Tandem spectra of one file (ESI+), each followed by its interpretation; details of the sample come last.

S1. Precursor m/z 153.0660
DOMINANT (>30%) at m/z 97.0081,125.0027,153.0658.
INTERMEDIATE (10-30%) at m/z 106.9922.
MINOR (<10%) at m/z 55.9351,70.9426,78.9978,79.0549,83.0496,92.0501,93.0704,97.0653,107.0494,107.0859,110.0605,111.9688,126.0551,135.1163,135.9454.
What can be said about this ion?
The ion is C7H9N2O2+. Elutes at 2.4 min.

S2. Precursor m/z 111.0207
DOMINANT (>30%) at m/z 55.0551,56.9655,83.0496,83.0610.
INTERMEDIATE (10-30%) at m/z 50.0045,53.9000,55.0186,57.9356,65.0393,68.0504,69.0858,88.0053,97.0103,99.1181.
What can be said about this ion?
Low-mass fragments fit 55.0186 C3H3O+. No formula scored well. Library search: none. Elutes at 2.5 min.

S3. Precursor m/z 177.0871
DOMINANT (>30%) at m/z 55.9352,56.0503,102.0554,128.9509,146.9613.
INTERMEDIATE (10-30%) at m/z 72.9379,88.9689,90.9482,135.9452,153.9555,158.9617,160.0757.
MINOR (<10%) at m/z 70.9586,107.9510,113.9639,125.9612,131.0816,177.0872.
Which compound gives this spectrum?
The ion is C6H13N2O4+. Some main peaks are unassigned, so the spectrum may be mixed. Elutes at 2.5 min.

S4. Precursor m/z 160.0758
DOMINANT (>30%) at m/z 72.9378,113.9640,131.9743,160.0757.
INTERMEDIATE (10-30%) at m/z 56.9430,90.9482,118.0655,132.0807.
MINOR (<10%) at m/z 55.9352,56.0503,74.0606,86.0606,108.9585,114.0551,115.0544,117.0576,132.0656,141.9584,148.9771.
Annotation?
The ion is C10H10NO+. A better scan would help confirm this. Some main peaks are unassigned, so the spectrum may be mixed. Elutes at 2.5 min.

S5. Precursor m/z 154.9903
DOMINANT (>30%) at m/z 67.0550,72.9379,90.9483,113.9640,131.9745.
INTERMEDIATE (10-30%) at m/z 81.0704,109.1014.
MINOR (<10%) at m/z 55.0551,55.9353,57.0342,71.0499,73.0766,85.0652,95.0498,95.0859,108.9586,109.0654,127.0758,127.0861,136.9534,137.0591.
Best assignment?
Likely iron adduct ion: FeC4H7N2O+. Estimated probability 0.95. Elutes at 2.5 min.

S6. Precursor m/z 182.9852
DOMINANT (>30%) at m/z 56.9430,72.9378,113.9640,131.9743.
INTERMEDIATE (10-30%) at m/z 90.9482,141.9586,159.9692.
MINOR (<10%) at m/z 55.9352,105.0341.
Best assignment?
Reads as inorganic or metal-containing ion. Estimated probability 0.80. Elutes at 2.6 min.

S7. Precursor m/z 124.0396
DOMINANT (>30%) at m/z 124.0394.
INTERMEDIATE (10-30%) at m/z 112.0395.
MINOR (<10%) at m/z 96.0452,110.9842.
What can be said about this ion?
Tentative composition C6H6NO2+. Estimated probability 0.68. Elutes at 2.6 min.
Peak formulas, by exact mass: m/z 124.0394 C6H6NO2+ precursor; m/z 96.0452 C5H6NO+ (CO lost)

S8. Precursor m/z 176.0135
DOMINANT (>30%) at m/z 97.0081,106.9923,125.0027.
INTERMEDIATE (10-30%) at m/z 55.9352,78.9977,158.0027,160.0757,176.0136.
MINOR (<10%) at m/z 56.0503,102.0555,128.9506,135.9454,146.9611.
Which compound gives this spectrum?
Precursor loses H2O to 158.0027. No formula scored well. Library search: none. Elutes at 2.6 min.

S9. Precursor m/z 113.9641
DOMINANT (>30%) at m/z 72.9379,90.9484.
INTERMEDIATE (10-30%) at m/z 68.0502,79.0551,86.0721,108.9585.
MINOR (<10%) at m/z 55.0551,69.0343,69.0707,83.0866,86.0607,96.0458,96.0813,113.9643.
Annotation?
Likely iron adduct ion: FeC2H4NO+. Estimated probability 0.97. Elutes at 2.6 min.

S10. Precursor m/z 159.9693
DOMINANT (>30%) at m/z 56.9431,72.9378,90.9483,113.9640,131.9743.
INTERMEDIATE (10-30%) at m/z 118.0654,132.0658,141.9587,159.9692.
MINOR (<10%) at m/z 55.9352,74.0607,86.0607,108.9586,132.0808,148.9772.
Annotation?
Reads as inorganic or metal-containing ion. Estimated probability 0.80. Elutes at 2.7 min.

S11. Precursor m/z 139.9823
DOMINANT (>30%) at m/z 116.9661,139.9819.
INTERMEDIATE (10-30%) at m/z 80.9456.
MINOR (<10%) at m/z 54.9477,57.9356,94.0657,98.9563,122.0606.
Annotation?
Reads as inorganic or metal-containing ion. Estimated probability 0.80. Elutes at 2.7 min.

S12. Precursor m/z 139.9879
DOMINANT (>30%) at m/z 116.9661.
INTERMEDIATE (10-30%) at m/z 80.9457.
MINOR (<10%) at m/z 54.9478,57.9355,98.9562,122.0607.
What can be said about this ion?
Reads as inorganic or metal-containing ion. Estimated probability 0.80. Elutes at 2.7 min.

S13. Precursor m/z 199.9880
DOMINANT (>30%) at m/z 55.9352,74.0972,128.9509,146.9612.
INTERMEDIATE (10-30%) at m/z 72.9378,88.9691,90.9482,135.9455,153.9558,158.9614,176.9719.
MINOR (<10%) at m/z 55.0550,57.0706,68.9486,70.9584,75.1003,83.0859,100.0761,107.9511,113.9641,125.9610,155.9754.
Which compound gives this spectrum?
Reads as inorganic or metal-containing ion. Estimated probability 0.80. Elutes at 2.7 min.

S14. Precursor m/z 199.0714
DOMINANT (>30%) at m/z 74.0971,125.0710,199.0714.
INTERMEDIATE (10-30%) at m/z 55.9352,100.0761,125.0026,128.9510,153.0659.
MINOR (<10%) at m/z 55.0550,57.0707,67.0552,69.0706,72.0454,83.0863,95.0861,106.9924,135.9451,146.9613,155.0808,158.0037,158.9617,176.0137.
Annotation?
Precursor loses CH2O2 to 153.0659, C2H2O3 to 125.0710. Low-mass fragments fit 100.0761 C5H10NO+, 74.0971 C4H12N+, 72.0454 C3H6NO+, 69.0706 C5H9+, 57.0707 C4H9+, 55.0550 C4H7+. No formula scored well. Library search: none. Elutes at 2.7 min.

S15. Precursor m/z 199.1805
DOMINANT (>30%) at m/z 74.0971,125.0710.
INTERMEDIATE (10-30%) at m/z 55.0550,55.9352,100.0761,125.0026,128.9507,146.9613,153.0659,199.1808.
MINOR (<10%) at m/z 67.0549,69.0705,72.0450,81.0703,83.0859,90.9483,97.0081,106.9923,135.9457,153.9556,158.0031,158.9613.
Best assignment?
Tentative composition C11H23N2O+. Estimated probability 0.57. Elutes at 2.7 min.
Structure candidates for C11H22N2O [M+H]+, most likely first: 3-cyclohexyl-1,1-diethylurea, CCN(CC)C(=O)NC1CCCCC1: 35%; other: 65%
Peak formulas, by exact mass: m/z 199.1808 C11H23N2O+ precursor; m/z 100.0761 C5H10NO+ (C6H13N lost); m/z 83.0859 C6H11+; m/z 81.0703 C6H9+; m/z 74.0971 C4H12N+; m/z 72.0450 C3H6NO+; m/z 69.0705 C5H9+; m/z 67.0549 C5H7+; m/z 55.0550 C4H7+

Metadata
Source: Mus musculus
MS platform: Q Exactive
Preparation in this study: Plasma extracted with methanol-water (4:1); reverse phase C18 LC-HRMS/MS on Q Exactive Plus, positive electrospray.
Material: blood plasma
Health: healthy
Treatment: prebiotic
Strain: C57Bl/6j
Method: C18 positive, Q Exactive Plus
Extract: methanol-water (4:1)
Study: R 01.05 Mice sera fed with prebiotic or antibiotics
